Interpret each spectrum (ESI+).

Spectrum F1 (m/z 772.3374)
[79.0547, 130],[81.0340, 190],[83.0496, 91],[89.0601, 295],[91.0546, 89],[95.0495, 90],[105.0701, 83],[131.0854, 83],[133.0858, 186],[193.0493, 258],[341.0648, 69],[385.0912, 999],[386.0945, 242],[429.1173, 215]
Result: Tentative composition C36H54NO17+. (p = 0.59). Eluted at 4.1 min.
Possible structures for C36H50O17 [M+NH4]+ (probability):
- O=C(OCCOCCOCCOCCO)c1ccc(C(=O)OCCOCCOC(=O)c2ccc(C(=O)OCCOCCOCCOCCO)cc2)cc1 (in silico): 0.10
- not listed: 0.90
Peak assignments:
- m/z 79.0547 C6H7+
- m/z 81.0340 C5H5O+
- m/z 83.0496 C5H7O+
- m/z 89.0601 C4H9O2+
- m/z 91.0546 C7H7+
- m/z 95.0495 C6H7O+
- m/z 105.0701 C8H9+
- m/z 131.0854 C10H11+
- m/z 193.0493 C10H9O4+
- m/z 341.0648 C18H13O7+
- m/z 385.0912 C20H17O8+

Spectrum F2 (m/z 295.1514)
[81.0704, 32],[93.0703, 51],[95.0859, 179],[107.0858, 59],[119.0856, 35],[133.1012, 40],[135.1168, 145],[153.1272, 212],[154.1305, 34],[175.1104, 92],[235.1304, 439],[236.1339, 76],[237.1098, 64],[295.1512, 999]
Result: Likely formula C14H24O5 ([M+Na]+, ion C14H24NaO5+). A better scan would help confirm this. (p = 0.72). Eluted at 4.0 min.
Peak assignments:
- m/z 81.0704 C6H9+
- m/z 93.0703 C7H9+
- m/z 95.0859 C7H11+
- m/z 107.0858 C8H11+ (loss of C6H13NaO5)
- m/z 119.0856 C9H11+ (loss of C5H13NaO5)
- m/z 135.1168 C10H15+ (loss of C4H9NaO5)
- m/z 153.1272 C10H17O+ (loss of C4H7NaO4)
- m/z 235.1304 C12H20NaO3+ (loss of C2H4O2)
- m/z 237.1098 C11H18NaO4+ (loss of C3H6O)
- m/z 295.1512 C14H24NaO5+ (precursor)

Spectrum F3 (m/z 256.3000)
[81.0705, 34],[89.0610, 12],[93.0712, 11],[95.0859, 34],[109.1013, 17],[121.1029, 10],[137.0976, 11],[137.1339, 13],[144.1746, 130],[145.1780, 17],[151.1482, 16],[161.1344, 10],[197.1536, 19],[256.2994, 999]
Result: Ion formula C17H38N+; adduct and structure open. Eluted at 4.3 min.

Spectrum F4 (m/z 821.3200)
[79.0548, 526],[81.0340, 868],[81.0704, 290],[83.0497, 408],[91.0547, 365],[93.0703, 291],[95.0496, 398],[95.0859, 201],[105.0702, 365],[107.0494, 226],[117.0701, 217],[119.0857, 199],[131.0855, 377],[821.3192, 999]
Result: Likely formula C38H54O18 ([M+Na]+, ion C38H54NaO18+). Another ion of the same compound would help confirm this. (p = 0.72). Eluted at 4.1 min.
Peak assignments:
- m/z 79.0548 C6H7+
- m/z 81.0340 C5H5O+
- m/z 81.0704 C6H9+
- m/z 83.0497 C5H7O+
- m/z 91.0547 C7H7+
- m/z 93.0703 C7H9+
- m/z 95.0496 C6H7O+
- m/z 95.0859 C7H11+
- m/z 105.0702 C8H9+
- m/z 107.0494 C7H7O+
- m/z 117.0701 C9H9+
- m/z 119.0857 C9H11+
- m/z 131.0855 C10H11+
- m/z 821.3192 C38H54NaO18+ (precursor)

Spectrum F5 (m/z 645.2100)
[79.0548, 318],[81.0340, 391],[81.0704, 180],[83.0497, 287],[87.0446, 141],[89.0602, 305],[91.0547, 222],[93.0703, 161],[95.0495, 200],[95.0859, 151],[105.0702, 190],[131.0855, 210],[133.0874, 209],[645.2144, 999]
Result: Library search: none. Ranked ion formulas (unconfirmed): C39H33O9+ (96% of fragment height). By mass alone: 89.0602 C4H9O2+, 87.0446 C4H7O2+, 81.0704 C6H9+, 79.0548 C6H7+. Eluted at 4.0 min.

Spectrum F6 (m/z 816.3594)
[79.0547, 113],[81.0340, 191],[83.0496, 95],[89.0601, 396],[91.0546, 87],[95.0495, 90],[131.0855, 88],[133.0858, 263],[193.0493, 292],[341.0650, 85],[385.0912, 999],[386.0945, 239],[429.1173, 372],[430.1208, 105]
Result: Likely formula C38H54O18 ([M+NH4]+, ion C38H58NO18+). (p = 0.77). Eluted at 4.1 min.
Peak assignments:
- m/z 79.0547 C6H7+
- m/z 81.0340 C5H5O+
- m/z 83.0496 C5H7O+
- m/z 89.0601 C4H9O2+
- m/z 91.0546 C7H7+
- m/z 95.0495 C6H7O+
- m/z 131.0855 C10H11+
- m/z 193.0493 C10H9O4+
- m/z 341.0650 C18H13O7+
- m/z 385.0912 C20H17O8+

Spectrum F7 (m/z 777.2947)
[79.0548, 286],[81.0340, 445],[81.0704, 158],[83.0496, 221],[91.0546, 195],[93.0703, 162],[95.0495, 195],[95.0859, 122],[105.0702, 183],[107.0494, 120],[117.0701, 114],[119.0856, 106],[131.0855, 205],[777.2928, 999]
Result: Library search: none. No confident formula. By mass alone: 81.0704 C6H9+, 79.0548 C6H7+. Eluted at 4.1 min.

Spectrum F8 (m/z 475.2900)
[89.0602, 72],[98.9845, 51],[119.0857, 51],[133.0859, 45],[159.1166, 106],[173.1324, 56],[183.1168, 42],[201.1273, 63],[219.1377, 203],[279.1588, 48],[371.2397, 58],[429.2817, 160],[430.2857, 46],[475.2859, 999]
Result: Likely formula C22H44O9 ([M+Na]+, ion C22H44NaO9+). Another ion of the same compound would help confirm this. (p = 0.87). Eluted at 4.2 min.
Peak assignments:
- m/z 89.0602 C4H9O2+
- m/z 119.0857 C9H11+
- m/z 159.1166 C12H15+
- m/z 173.1324 C13H17+
- m/z 429.2817 C21H42NaO7+ (loss of CH2O2)
- m/z 475.2859 C22H44NaO9+ (precursor)

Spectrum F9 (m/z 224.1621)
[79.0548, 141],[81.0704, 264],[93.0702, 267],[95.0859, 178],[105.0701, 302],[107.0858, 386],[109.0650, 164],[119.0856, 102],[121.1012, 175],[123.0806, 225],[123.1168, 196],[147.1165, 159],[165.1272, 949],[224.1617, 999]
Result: Likely formula C11H23NO2 ([M+Na]+, ion C11H23NNaO2+). Another ion of the same compound would help confirm this. (p = 0.80). Eluted at 4.0 min.
Peak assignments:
- m/z 79.0548 C6H7+ (loss of C5H16NNaO2)
- m/z 81.0704 C6H9+ (loss of C5H14NNaO2)
- m/z 93.0702 C7H9+ (loss of C4H14NNaO2)
- m/z 95.0859 C7H11+ (loss of C4H12NNaO2)
- m/z 105.0701 C8H9+ (loss of C3H14NNaO2)
- m/z 107.0858 C8H11+ (loss of C3H12NNaO2)
- m/z 109.0650 C7H9O+ (loss of C4H14NNaO)
- m/z 119.0856 C9H11+ (loss of C2H12NNaO2)
- m/z 121.1012 C9H13+ (loss of C2H10NNaO2)
- m/z 123.0806 C8H11O+ (loss of C3H12NNaO)
- m/z 123.1168 C9H15+ (loss of C2H8NNaO2)
- m/z 165.1272 C11H17O+ (loss of H6NNaO)
- m/z 224.1617 C11H23NNaO2+ (precursor)

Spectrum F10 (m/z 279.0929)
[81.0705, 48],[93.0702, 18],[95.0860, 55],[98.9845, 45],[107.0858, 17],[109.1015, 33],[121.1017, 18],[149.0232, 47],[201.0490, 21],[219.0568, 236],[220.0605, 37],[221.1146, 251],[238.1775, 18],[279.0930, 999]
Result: Tentative composition C18H16OP+. A better scan would help confirm this. Eluted at 4.2 min.

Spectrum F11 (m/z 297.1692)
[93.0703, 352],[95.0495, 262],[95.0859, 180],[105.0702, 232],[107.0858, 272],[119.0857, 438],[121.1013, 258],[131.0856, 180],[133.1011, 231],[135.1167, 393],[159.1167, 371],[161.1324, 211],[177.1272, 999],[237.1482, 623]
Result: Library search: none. Ranked ion formulas (unconfirmed): C16H25O5+ (96% of fragment height). Under C16H25O5+: fragments: 237.1482 C14H21O3+, 177.1272 C12H17O+, 161.1324 C12H17+, 159.1167 C12H15+, 135.1167 C10H15+, 131.0856 C10H11+, 121.1013 C9H13+, 119.0857 C9H11+, 107.0858 C8H11+, 105.0702 C8H9+, 95.0859 C7H11+, 95.0495 C6H7O+, 93.0703 C7H9+. Precursor loses C2H4O2 to 237.1482, C6H10O5 to 135.1167. Eluted at 4.3 min.

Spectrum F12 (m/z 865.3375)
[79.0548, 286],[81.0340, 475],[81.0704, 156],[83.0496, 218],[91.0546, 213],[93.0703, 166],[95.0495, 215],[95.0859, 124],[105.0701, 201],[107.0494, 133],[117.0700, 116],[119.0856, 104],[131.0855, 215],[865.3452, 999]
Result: Likely formula C40H58O19 ([M+Na]+, ion C40H58NaO19+). Another ion of the same compound would help confirm this. (p = 0.74). Eluted at 4.1 min.
Peak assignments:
- m/z 79.0548 C6H7+
- m/z 81.0340 C5H5O+
- m/z 81.0704 C6H9+
- m/z 83.0496 C5H7O+
- m/z 91.0546 C7H7+
- m/z 93.0703 C7H9+
- m/z 95.0495 C6H7O+
- m/z 95.0859 C7H11+
- m/z 105.0701 C8H9+
- m/z 107.0494 C7H7O+
- m/z 117.0700 C9H9+
- m/z 119.0856 C9H11+
- m/z 131.0855 C10H11+
- m/z 865.3452 C40H58NaO19+ (precursor)

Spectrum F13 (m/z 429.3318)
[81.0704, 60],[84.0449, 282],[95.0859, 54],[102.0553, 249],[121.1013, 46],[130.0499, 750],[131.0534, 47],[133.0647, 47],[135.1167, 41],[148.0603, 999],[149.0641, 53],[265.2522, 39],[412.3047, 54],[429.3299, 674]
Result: Tentatively the lipid FA 18:1 amide of glutamic acid (C23H41NO5, [M+NH4]+). (p = 0.62). Eluted at 4.1 min.
Peak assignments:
- m/z 81.0704 C6H9+
- m/z 84.0449 C4H6NO+
- m/z 95.0859 C7H11+
- m/z 102.0553 C4H8NO2+
- m/z 121.1013 C9H13+
- m/z 130.0499 C5H8NO3+
- m/z 133.0647 C9H9O+
- m/z 135.1167 C10H15+
- m/z 148.0603 C5H10NO4+
- m/z 412.3047 C23H42NO5+ (loss of NH3)
- m/z 429.3299 C23H45N2O5+ (precursor)

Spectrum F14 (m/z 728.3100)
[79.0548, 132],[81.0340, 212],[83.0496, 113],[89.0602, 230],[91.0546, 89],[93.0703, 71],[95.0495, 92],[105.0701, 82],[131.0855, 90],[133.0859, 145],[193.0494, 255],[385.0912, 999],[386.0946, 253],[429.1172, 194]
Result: Likely formula C34H46O16 ([M+NH4]+, ion C34H50NO16+). (p = 0.83). Eluted at 4.0 min.
Possible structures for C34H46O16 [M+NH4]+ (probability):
- O=C(OCCOCCOCCOCCO)c1ccc(C(=O)OCCOC(=O)c2ccc(C(=O)OCCOCCOCCOCCO)cc2)cc1 (in silico): 0.10
- O=C(OCCOCCOCCOCCO)c1cccc(C(=O)OCCOC(=O)c2cccc(C(=O)OCCOCCOCCOCCO)c2)c1 (in silico): 0.03
- not listed: 0.87
Peak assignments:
- m/z 79.0548 C6H7+
- m/z 81.0340 C5H5O+
- m/z 83.0496 C5H7O+
- m/z 89.0602 C4H9O2+
- m/z 91.0546 C7H7+
- m/z 93.0703 C7H9+
- m/z 95.0495 C6H7O+
- m/z 105.0701 C8H9+
- m/z 131.0855 C10H11+
- m/z 193.0494 C10H9O4+
- m/z 385.0912 C20H17O8+

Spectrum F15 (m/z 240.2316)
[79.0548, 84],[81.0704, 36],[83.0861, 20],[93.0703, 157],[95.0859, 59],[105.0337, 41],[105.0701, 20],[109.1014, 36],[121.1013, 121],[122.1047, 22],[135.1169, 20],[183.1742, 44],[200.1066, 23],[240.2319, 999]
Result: Tentative composition C15H30NO+. (p = 0.61). Eluted at 4.3 min.
Peak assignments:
- m/z 79.0548 C6H7+ (loss of C9H23NO)
- m/z 81.0704 C6H9+ (loss of C9H21NO)
- m/z 83.0861 C6H11+ (loss of C9H19NO)
- m/z 93.0703 C7H9+ (loss of C8H21NO)
- m/z 95.0859 C7H11+ (loss of C8H19NO)
- m/z 105.0701 C8H9+ (loss of C7H21NO)
- m/z 109.1014 C8H13+ (loss of C7H17NO)
- m/z 121.1013 C9H13+ (loss of C6H17NO)
- m/z 183.1742 C12H23O+ (loss of C3H7N)
- m/z 240.2319 C15H30NO+ (precursor)

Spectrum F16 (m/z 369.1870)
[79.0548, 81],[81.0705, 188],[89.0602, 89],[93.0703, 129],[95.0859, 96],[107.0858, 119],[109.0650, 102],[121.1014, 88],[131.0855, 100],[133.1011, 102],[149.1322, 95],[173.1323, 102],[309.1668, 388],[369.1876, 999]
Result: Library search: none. Ranked ion formulas (unconfirmed): C14H29N2O9+ (100% of fragment height). Precursor loses C2H4O2 to 309.1668. By mass alone: 89.0602 C4H9O2+, 81.0705 C6H9+, 79.0548 C6H7+. Eluted at 4.3 min.

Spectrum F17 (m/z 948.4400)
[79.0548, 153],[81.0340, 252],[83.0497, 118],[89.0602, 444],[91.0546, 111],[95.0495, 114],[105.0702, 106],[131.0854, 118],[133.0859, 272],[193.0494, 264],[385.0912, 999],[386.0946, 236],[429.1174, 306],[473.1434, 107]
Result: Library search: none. No confident formula. By mass alone: 89.0602 C4H9O2+, 79.0548 C6H7+. Eluted at 4.1 min.

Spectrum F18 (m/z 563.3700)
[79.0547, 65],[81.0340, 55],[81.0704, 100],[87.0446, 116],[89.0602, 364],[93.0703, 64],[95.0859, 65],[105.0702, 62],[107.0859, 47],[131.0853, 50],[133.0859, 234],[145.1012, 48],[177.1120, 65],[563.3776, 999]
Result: [M+Na]+ of C27H56O10; best candidate, uncertain: PPG (9), CC(O)COC(C)COC(C)COC(C)COC(C)COC(C)COC(C)COC(C)COC(C)CO. Another ion of the same compound would help confirm this. (p = 0.56). Eluted at 4.2 min.
Peak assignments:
- m/z 79.0547 C6H7+
- m/z 81.0340 C5H5O+
- m/z 81.0704 C6H9+
- m/z 87.0446 C4H7O2+
- m/z 89.0602 C4H9O2+
- m/z 93.0703 C7H9+
- m/z 95.0859 C7H11+
- m/z 105.0702 C8H9+
- m/z 107.0859 C8H11+
- m/z 131.0853 C10H11+
- m/z 145.1012 C11H13+
- m/z 563.3776 C27H56NaO10+ (precursor)

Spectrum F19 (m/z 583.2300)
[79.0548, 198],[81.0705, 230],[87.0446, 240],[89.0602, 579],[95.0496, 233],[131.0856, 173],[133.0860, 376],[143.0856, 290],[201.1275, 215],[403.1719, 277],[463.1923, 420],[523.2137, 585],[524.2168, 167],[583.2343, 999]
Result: Likely formula C26H40O13 ([M+Na]+, ion C26H40NaO13+). Another ion of the same compound would help confirm this. (p = 0.78). Eluted at 4.2 min.
Peak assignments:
- m/z 79.0548 C6H7+
- m/z 81.0705 C6H9+
- m/z 87.0446 C4H7O2+
- m/z 89.0602 C4H9O2+
- m/z 95.0496 C6H7O+
- m/z 131.0856 C10H11+
- m/z 143.0856 C11H11+
- m/z 403.1719 C20H28NaO7+ (loss of C6H12O6)
- m/z 523.2137 C24H36NaO11+ (loss of C2H4O2)
- m/z 583.2343 C26H40NaO13+ (precursor)

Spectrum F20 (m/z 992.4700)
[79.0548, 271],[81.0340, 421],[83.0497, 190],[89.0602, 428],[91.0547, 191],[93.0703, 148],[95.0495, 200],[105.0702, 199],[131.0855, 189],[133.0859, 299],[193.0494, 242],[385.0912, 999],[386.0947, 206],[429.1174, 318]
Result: Likely formula C46H70O22 ([M+NH4]+, ion C46H74NO22+). A better scan would help confirm this. (p = 0.74). Eluted at 4.1 min.
Peak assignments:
- m/z 79.0548 C6H7+
- m/z 81.0340 C5H5O+
- m/z 83.0497 C5H7O+
- m/z 89.0602 C4H9O2+
- m/z 91.0547 C7H7+
- m/z 93.0703 C7H9+
- m/z 95.0495 C6H7O+
- m/z 105.0702 C8H9+
- m/z 131.0855 C10H11+
- m/z 193.0494 C10H9O4+
- m/z 385.0912 C20H17O8+

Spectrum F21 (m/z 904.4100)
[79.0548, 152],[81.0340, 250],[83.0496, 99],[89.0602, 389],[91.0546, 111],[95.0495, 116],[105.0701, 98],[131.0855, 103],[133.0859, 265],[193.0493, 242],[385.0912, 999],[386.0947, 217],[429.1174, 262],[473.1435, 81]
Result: Tentative composition C42H66NO20+. (p = 0.68). Eluted at 4.1 min.
Peak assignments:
- m/z 79.0548 C6H7+
- m/z 81.0340 C5H5O+
- m/z 83.0496 C5H7O+
- m/z 89.0602 C4H9O2+
- m/z 91.0546 C7H7+
- m/z 95.0495 C6H7O+
- m/z 105.0701 C8H9+
- m/z 131.0855 C10H11+
- m/z 193.0493 C10H9O4+
- m/z 385.0912 C20H17O8+

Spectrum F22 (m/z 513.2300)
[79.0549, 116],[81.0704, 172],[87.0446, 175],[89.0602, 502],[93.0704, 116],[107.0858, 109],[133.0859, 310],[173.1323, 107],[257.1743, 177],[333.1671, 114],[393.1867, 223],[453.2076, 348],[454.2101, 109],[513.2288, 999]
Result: Likely formula C23H38O11 ([M+Na]+, ion C23H38NaO11+). (p = 0.80). Eluted at 4.2 min.
Peak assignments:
- m/z 79.0549 C6H7+
- m/z 81.0704 C6H9+
- m/z 87.0446 C4H7O2+
- m/z 89.0602 C4H9O2+
- m/z 93.0704 C7H9+
- m/z 107.0858 C8H11+
- m/z 333.1671 C17H26NaO5+ (loss of C6H12O6)
- m/z 393.1867 C19H30NaO7+ (loss of C4H8O4)
- m/z 453.2076 C21H34NaO9+ (loss of C2H4O2)
- m/z 513.2288 C23H38NaO11+ (precursor)

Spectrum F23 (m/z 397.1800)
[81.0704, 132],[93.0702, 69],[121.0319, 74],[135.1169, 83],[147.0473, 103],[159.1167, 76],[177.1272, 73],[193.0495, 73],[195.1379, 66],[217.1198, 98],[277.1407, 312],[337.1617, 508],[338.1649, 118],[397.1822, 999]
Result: Likely formula C18H30O8 ([M+Na]+, ion C18H30NaO8+). A better scan would help confirm this. (p = 0.74). Eluted at 4.1 min.
Peak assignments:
- m/z 81.0704 C6H9+
- m/z 93.0702 C7H9+
- m/z 135.1169 C10H15+
- m/z 159.1167 C12H15+
- m/z 217.1198 C12H18NaO2+ (loss of C6H12O6)
- m/z 277.1407 C14H22NaO4+ (loss of C4H8O4)
- m/z 337.1617 C16H26NaO6+ (loss of C2H4O2)
- m/z 397.1822 C18H30NaO8+ (precursor)

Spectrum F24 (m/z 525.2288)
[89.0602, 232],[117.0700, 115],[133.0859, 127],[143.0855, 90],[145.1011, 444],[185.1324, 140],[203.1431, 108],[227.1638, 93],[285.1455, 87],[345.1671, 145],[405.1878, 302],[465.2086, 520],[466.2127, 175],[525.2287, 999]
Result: Likely formula C24H38O11 ([M+Na]+, ion C24H38NaO11+). (p = 0.76). Eluted at 4.2 min.
Peak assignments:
- m/z 89.0602 C4H9O2+
- m/z 117.0700 C9H9+
- m/z 143.0855 C11H11+
- m/z 145.1011 C11H13+
- m/z 285.1455 C16H22NaO3+
- m/z 345.1671 C18H26NaO5+ (loss of C6H12O6)
- m/z 465.2086 C22H34NaO9+ (loss of C2H4O2)
- m/z 525.2287 C24H38NaO11+ (precursor)

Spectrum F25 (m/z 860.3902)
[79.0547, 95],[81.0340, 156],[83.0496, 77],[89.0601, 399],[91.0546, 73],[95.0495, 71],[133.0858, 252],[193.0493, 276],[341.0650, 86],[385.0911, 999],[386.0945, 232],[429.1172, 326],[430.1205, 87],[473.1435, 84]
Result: Likely formula C40H58O19 ([M+NH4]+, ion C40H62NO19+). (p = 0.79). Eluted at 4.1 min.
Peak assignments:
- m/z 79.0547 C6H7+
- m/z 81.0340 C5H5O+
- m/z 83.0496 C5H7O+
- m/z 89.0601 C4H9O2+
- m/z 91.0546 C7H7+
- m/z 95.0495 C6H7O+
- m/z 193.0493 C10H9O4+
- m/z 341.0650 C18H13O7+
- m/z 385.0911 C20H17O8+

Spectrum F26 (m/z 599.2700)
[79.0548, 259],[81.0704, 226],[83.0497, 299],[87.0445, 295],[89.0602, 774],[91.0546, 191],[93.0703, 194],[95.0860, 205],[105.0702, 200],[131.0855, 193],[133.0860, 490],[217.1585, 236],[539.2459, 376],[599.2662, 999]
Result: Tentative composition C27H44NaO13+. Another ion of the same compound would help confirm this. (p = 0.70). Eluted at 4.3 min.
Peak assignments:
- m/z 79.0548 C6H7+
- m/z 81.0704 C6H9+
- m/z 83.0497 C5H7O+
- m/z 87.0445 C4H7O2+
- m/z 89.0602 C4H9O2+
- m/z 91.0546 C7H7+
- m/z 93.0703 C7H9+
- m/z 95.0860 C7H11+
- m/z 105.0702 C8H9+
- m/z 131.0855 C10H11+
- m/z 539.2459 C25H40NaO11+ (loss of C2H4O2)
- m/z 599.2662 C27H44NaO13+ (precursor)

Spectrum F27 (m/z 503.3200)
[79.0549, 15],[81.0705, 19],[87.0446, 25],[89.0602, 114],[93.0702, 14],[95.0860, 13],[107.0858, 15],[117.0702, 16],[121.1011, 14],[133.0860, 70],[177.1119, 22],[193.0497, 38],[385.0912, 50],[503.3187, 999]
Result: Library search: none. No confident formula. By mass alone: 89.0602 C4H9O2+, 87.0446 C4H7O2+, 81.0705 C6H9+, 79.0549 C6H7+. Eluted at 4.0 min.

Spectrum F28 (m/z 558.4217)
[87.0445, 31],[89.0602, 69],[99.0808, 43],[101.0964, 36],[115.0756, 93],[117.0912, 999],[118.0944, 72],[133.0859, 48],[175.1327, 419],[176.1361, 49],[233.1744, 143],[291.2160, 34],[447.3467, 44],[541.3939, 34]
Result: [M+NH4]+ of C27H56O10; best candidate, uncertain: PPG (9), CC(O)COC(C)COC(C)COC(C)COC(C)COC(C)COC(C)COC(C)COC(C)CO. Likely class: Organooxygen compounds. (p = 0.66). Eluted at 4.1 min.
Possible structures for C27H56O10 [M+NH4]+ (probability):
- PPG (9), CC(O)COC(C)COC(C)COC(C)COC(C)COC(C)COC(C)COC(C)COC(C)CO: 0.66
- not listed: 0.34
Peak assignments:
- m/z 89.0602 C4H9O2+
- m/z 99.0808 C6H11O+
- m/z 115.0756 C6H11O2+
- m/z 117.0912 C6H13O2+
- m/z 175.1327 C9H19O3+
- m/z 233.1744 C12H25O4+

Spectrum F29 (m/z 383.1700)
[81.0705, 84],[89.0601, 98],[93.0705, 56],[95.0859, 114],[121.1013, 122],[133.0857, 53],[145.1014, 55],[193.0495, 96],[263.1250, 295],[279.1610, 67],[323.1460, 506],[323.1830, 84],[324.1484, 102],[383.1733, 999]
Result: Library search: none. No confident formula. By mass alone: 93.0705 C7H9+, 89.0601 C4H9O2+, 81.0705 C6H9+. Eluted at 4.0 min.

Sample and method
Sample origin: Homo sapiens
MS platform: Q Exactive
Preparation in this study: Dry skin swabs extracted and analysed by LC-MS on a Q Exactive; injection and extraction blanks included.
Time: 6 days since placement
Clinical group: post rupture
Material: skin swab, left hip (dry swab)
Dataset: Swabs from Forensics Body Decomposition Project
